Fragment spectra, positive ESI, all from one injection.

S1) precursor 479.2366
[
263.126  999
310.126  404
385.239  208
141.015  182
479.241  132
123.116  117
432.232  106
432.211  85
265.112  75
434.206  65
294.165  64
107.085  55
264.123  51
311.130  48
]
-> Best ion formula, uncertain: C22H36N2NaO8+. Confidence 0.77. RT = 8.7 min.
Assigned peaks: 107.085: C8H11+; 123.116: C9H15+; 263.126: C13H20NaO4+; 264.123: C14H18NO4+; 310.126: C13H21NNaO6+ (C9H15NO2 lost); 479.241: precursor

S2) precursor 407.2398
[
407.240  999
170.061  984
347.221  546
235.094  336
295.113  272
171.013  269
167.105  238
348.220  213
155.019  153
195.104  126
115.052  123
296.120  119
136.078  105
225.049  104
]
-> Best ion formula, uncertain: C21H36NaO6+. RT = 8.7 min

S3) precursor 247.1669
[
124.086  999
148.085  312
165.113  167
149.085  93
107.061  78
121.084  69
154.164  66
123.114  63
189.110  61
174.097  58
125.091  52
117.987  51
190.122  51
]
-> Best ion formula, uncertain: C12H19N6+. This ion alone may not settle the call. Confidence 0.57. RT = 8.8 min.
Assigned peaks: 124.086: C6H10N3+ (C6H9N3 lost); 165.113: C8H13N4+ (C4H6N2 lost)

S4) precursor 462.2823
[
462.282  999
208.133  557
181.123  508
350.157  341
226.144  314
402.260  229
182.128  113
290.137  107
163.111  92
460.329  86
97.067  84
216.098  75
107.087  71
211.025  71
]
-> Best ion formula, uncertain: C24H41NNaO6+. Confidence 0.62. RT = 8.9 min.
Assigned peaks: 181.123: C11H17O2+; 208.133: C12H18NO2+; 226.144: C12H20NO3+; 290.137: C14H21NNaO4+ (C10H20O2 lost); 350.157: C16H25NNaO6+ (C8H16 lost); 402.260: C22H37NNaO4+ (C2H4O2 lost); 462.282: precursor

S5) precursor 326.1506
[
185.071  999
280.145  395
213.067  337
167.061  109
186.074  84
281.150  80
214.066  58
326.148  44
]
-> Tentatively CC(C)CC(NC(=O)c1cc2c(cn1)[nH]c1ccccc12)C(=O)O or a related isomer (C18H19N3O3, [M+H]+). Likely class: Carboxylic acids and derivatives. Confidence 0.52. RT = 8.9 min.
Ranked candidates for C18H19N3O3 [M+H]+: CC(C)CC(NC(=O)c1cc2c(cn1)[nH]c1ccccc12)C(=O)O 52%; CCC(C)C(NC(=O)c1cc2c(cn1)[nH]c1ccccc12)C(=O)O 7%; not listed 41%
Assigned peaks: 167.061: C11H7N2+ (C7H13NO3 lost); 185.071: C11H9N2O+ (C7H11NO2 lost); 213.067: C12H9N2O2+ (C6H11NO lost); 280.145: C17H18N3O+ (CH2O2 lost); 326.148: precursor

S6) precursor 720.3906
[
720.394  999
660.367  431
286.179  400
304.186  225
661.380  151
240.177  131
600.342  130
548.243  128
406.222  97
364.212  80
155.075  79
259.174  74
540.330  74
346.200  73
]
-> Mass differences fit C6H12O6 to 540.330. RT = 9.0 min

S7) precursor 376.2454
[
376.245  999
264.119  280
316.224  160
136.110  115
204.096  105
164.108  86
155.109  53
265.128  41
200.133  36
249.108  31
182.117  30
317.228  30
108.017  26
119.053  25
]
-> Best ion formula, uncertain: C20H35NNaO4+. This scan alone may not settle the call. Confidence 0.77. RT = 9.0 min.
Assigned peaks: 136.110: C7H15NNa+; 164.108: C10H14NO+; 264.119: C12H19NNaO4+ (C8H16 lost); 316.224: C18H31NNaO2+ (C2H4O2 lost); 376.245: precursor

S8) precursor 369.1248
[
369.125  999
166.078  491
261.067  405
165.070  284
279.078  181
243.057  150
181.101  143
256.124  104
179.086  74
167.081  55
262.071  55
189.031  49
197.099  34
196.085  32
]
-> Ion C21H22O4P+, likely [M+H]+ of C21H21O4P; structure open. Likely class: Organic phosphoric acids and derivatives. Confidence 1.00. RT = 9.0 min.
Ranked candidates for C21H21O4P [M+H]+: Tri-o-tolyl phosphate, Cc1ccccc1OP(=O)(Oc1ccccc1C)Oc1ccccc1C 21%; Tris(4-methylphenyl) phosphate, Cc1ccc(OP(=O)(Oc2ccc(C)cc2)Oc2ccc(C)cc2)cc1 15%; Tri-m-Tolyl Phosphate, Cc1cccc(OP(=O)(Oc2cccc(C)c2)Oc2cccc(C)c2)c1 11%; Cc1ccc(OP(=O)(Oc2cccc(C)c2)Oc2cccc(C)c2)cc1 3%; not listed 50%
Assigned peaks: 165.070: C13H9+; 166.078: C13H10+•; 179.086: C14H11+ (C7H11O4P lost); 181.101: C14H13+ (C7H9O4P lost); 189.031: C7H10O4P+ (C14H12 lost); 256.124: C20H16+•; 261.067: C14H14O3P+ (C7H8O lost); 279.078: C14H16O4P+ (C7H6 lost); 369.125: precursor

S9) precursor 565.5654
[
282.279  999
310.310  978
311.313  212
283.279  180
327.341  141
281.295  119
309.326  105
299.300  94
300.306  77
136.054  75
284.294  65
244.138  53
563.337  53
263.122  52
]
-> Tentatively N-[2-(hexadecanoylamino)ethyl]octadecanamide, CCCCCCCCCCCCCCCCCC(=O)NCCNC(=O)CCCCCCCCCCCCCCC or a related isomer (C36H72N2O2, [M+H]+). This scan alone may not settle the call. Confidence 0.69. RT = 9.1 min.
Ranked candidates for C36H72N2O2 [M+H]+: N-[2-(hexadecanoylamino)ethyl]octadecanamide, CCCCCCCCCCCCCCCCCC(=O)NCCNC(=O)CCCCCCCCCCCCCCC 69%; not listed 31%
Assigned peaks: 281.295: C18H37N2+; 282.279: C18H36NO+; 284.294: C18H38NO+; 309.326: C20H41N2+; 310.310: C20H40NO+

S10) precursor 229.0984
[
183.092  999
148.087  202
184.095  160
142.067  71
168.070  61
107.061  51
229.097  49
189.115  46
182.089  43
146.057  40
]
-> Best ion formula, uncertain: C13H13N2O2+. The call may need more than this one scan. Confidence 0.73. RT = 9.2 min.
Ranked candidates for C13H12N2O2 [M+H]+: CC1=NC(C(=O)O)Cc2c1[nH]c1ccccc21 38%; not listed 62%
Assigned peaks: 107.061: C6H7N2+ (C7H6O2 lost); 148.087: C10H12O+•; 183.092: C12H11N2+ (CH2O2 lost); 229.097: precursor

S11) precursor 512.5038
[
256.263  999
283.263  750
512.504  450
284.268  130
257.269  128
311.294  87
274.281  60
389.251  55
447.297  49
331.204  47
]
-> Composition C32H66NO3+; not identified further. This scan alone may not settle the call. Confidence 0.97. RT = 9.3 min.
Assigned peaks: 256.263: C16H34NO+; 283.263: C18H35O2+; 311.294: C20H39O2+; 512.504: precursor

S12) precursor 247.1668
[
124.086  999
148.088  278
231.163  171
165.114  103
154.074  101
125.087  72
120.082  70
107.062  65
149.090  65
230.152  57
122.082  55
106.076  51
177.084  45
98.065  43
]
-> Composition C12H19N6+; not identified further. This scan alone may not settle the call. Confidence 0.97. RT = 9.4 min.
Assigned peaks: 124.086: C6H10N3+ (C6H9N3 lost); 165.114: C8H13N4+ (C4H6N2 lost)

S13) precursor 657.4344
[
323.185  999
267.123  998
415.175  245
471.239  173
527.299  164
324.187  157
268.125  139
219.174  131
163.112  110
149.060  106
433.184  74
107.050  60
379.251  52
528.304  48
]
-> [M+H]+ of C39H60O8; best candidate, uncertain: CC(C)(C)c1cc(CCC(=O)OCC(CO)(CO)COC(=O)CCc2cc(C(C)(C)C)c(O)c(C(C)(C)C)c2)cc(C(C)(C)C)c1O. Likely class: Benzene and substituted derivatives. Confidence 0.65. RT = 9.4 min.
Ranked candidates for C39H60O8 [M+H]+: CC(C)(C)c1cc(CCC(=O)OCC(CO)(CO)COC(=O)CCc2cc(C(C)(C)C)c(O)c(C(C)(C)C)c2)cc(C(C)(C)C)c1O 65%; CC(C)(C)c1cc(CCC(=O)OCC(C)(COC(=O)CCc2cc(C(C)(C)C)c(O)c(C(C)(C)C)c2)C(O)O)cc(C(C)(C)C)c1O 7%; not listed 28%
Assigned peaks: 107.050: C7H7O+; 149.060: C9H9O2+; 163.112: C11H15O+; 219.174: C15H23O+; 267.123: C14H19O5+; 323.185: C18H27O5+; 415.175: C23H27O7+; 433.184: C23H29O8+; 471.239: C27H35O7+ (C12H26O lost); 527.299: C31H43O7+ (C8H18O lost)

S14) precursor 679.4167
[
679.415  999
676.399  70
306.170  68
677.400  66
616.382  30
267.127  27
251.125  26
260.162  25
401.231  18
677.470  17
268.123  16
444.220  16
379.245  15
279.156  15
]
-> Composition C39H60NaO8+; not identified further. This ion alone may not settle the call. RT = 9.4 min

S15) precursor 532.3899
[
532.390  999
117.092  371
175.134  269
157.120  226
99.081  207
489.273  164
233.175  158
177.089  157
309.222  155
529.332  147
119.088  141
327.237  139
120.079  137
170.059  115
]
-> Low-mass fragments fit 117.092 C6H13O2+, 99.081 C6H11O+. RT = 9.5 min

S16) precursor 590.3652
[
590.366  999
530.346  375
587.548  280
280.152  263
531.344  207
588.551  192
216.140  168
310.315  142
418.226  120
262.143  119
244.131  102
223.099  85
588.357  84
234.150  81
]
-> Mass differences fit C2H4O2 to 530.346. RT = 9.5 min

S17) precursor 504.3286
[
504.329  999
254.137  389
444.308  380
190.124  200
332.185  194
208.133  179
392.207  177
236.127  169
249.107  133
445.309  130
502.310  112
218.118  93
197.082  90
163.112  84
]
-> Best ion formula, uncertain: C27H47NNaO6+. This scan alone may not settle the call. Confidence 0.71. RT = 9.6 min.
Assigned peaks: 163.112: C11H15O+; 197.082: C10H13O4+; 208.133: C12H18NO2+; 218.118: C13H16NO2+; 236.127: C13H18NO3+; 254.137: C11H21NNaO4+; 332.185: C17H27NNaO4+ (C10H20O2 lost); 444.308: C25H43NNaO4+ (C2H4O2 lost); 504.329: precursor

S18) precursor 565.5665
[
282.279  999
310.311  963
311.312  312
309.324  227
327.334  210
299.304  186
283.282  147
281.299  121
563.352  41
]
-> Likely N-[2-(hexadecanoylamino)ethyl]octadecanamide, CCCCCCCCCCCCCCCCCC(=O)NCCNC(=O)CCCCCCCCCCCCCCC or a close isomer (C36H72N2O2, [M+H]+). Likely class: Fatty Acyls. This scan alone may not settle the call. Confidence 0.73. RT = 9.6 min.
Ranked candidates for C36H72N2O2 [M+H]+: N-[2-(hexadecanoylamino)ethyl]octadecanamide, CCCCCCCCCCCCCCCCCC(=O)NCCNC(=O)CCCCCCCCCCCCCCC 73%; not listed 27%
Assigned peaks: 282.279: C18H36NO+; 310.311: C20H40NO+

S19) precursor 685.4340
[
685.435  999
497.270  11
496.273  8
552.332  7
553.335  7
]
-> Best ion formula, uncertain: C42H63NaO4P+. This ion alone may not settle the call. RT = 9.8 min

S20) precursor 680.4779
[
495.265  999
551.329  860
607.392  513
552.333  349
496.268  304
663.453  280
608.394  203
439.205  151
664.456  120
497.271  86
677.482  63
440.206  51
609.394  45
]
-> [M+NH4]+ of C42H63O4P, probably Tris(2,4-di-tert-butylphenyl)phosphate, CC(C)(C)c1ccc(OP(=O)(Oc2ccc(C(C)(C)C)cc2C(C)(C)C)Oc2ccc(C(C)(C)C)cc2C(C)(C)C)c(C(C)(C)C)c1. Likely class: Organic phosphoric acids and derivatives. Confidence 0.80. RT = 9.8 min.
Ranked candidates for C42H63O4P [M+NH4]+: Tris(2,4-di-tert-butylphenyl)phosphate, CC(C)(C)c1ccc(OP(=O)(Oc2ccc(C(C)(C)C)cc2C(C)(C)C)Oc2ccc(C(C)(C)C)cc2C(C)(C)C)c(C(C)(C)C)c1 80%; not listed 20%
Assigned peaks: 439.205: C26H32O4P+; 495.265: C30H40O4P+ (C12H27N lost); 551.329: C34H48O4P+ (C8H19N lost); 607.392: C38H56O4P+ (C4H11N lost); 663.453: C42H64O4P+ (NH3 lost)

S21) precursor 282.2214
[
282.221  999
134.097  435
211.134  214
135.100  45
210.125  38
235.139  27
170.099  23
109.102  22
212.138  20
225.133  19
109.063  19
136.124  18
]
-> Ion C20H28N+, likely [M+H]+ of C20H27N; structure open. Likely class: Benzene and substituted derivatives. This scan alone may not settle the call. Confidence 0.92. RT = 9.9 min.
Ranked candidates for C20H27N [M+H]+: N-phenyl-4-(2,4,4-trimethylpentan-2-yl)aniline, CC(C)(C)CC(C)(C)c1ccc(Nc2ccccc2)cc1 29%; DBDPA, CC(C)(C)c1ccc(Nc2ccc(C(C)(C)C)cc2)cc1 3%; not listed 68%
Assigned peaks: 109.102: C8H13+ (C12H15N lost); 134.097: C9H12N+ (C11H16 lost); 282.221: precursor

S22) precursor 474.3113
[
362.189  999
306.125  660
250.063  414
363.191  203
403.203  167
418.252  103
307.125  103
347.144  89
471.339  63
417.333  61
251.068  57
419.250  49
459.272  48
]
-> Best ion formula, uncertain: C28H45NO3P+. This scan alone may not settle the call. Confidence 0.77. RT = 9.9 min.
Ranked candidates for C28H44NO3P [M+H]+: CC(C)(C)c1ccc(OP(N)(=O)Oc2ccc(C(C)(C)C)cc2C(C)(C)C)c(C(C)(C)C)c1 (in silico) 11%; not listed 89%
Assigned peaks: 250.063: C12H13NO3P+; 306.125: C16H21NO3P+ (C12H24 lost); 362.189: C20H29NO3P+ (C8H16 lost); 418.252: C24H37NO3P+ (C4H8 lost)

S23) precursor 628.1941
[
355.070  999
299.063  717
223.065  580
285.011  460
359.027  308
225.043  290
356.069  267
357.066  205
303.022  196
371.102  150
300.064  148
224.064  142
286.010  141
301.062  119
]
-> Reads as siloxane background ion. Confidence 0.95. RT = 10.1 min

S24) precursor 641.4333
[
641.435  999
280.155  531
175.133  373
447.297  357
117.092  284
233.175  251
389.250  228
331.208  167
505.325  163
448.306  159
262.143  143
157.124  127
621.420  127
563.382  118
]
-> Low-mass fragments fit 117.092 C6H13O2+. RT = 10.2 min

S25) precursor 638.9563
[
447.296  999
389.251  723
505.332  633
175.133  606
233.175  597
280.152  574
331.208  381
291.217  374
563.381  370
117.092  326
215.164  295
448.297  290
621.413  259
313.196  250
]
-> Low-mass fragments fit 117.092 C6H13O2+. RT = 10.2 min

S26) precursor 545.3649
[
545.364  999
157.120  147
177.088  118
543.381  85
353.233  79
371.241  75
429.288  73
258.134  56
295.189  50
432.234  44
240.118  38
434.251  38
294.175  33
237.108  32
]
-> Best ion formula, uncertain: C27H54NaO9+. This ion alone may not settle the call. RT = 10.2 min

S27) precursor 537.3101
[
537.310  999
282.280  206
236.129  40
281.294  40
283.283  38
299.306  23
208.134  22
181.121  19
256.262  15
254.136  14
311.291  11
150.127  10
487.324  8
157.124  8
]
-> Best ion formula, uncertain: C31H47NaO4P+. This ion alone may not settle the call. RT = 10.3 min

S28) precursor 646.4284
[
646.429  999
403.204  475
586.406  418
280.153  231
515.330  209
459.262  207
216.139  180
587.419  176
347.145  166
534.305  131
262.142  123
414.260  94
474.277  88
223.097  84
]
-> Ion C35H61NNaO8+, likely [M+Na]+ of C35H61NO8; structure open. This scan alone may not settle the call. Confidence 0.71. RT = 10.3 min.
Assigned peaks: 216.139: C14H18NO+; 223.097: C12H15O4+; 262.142: C13H21NNaO3+; 534.305: C27H45NNaO8+ (C8H16 lost); 586.406: C33H57NNaO6+ (C2H4O2 lost); 646.429: precursor

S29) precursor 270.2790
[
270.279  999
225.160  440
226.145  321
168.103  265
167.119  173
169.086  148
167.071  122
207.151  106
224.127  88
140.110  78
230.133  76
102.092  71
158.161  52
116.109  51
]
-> Best ion formula, uncertain: C17H36NO+. Some main peaks are unassigned, so the spectrum may be mixed. RT = 10.3 min

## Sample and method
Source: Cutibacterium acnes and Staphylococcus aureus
MS platform: maXis
Preparation in this study: XAD16 resin extracted with methanol, freeze-dried and resuspended; UPLC (Kinetex C18 50x2.1 mm) with maXis Q-TOF, ESI positive, MS/MS.
Study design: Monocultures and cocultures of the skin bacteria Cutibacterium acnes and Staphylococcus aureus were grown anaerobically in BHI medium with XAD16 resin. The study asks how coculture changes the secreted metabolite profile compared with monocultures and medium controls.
Sample: medium: BHI with XAD16; strain: KPA171202 and JE2; extract: methanol-water (4:1); method: C18 reversed phase, maXis Q-TOF, ESI positive; setting: anaerobic; material: culture XAD16 extract; treatment: coculture
Title: C.acnes and S.aureus BHI coculture Pre XAD
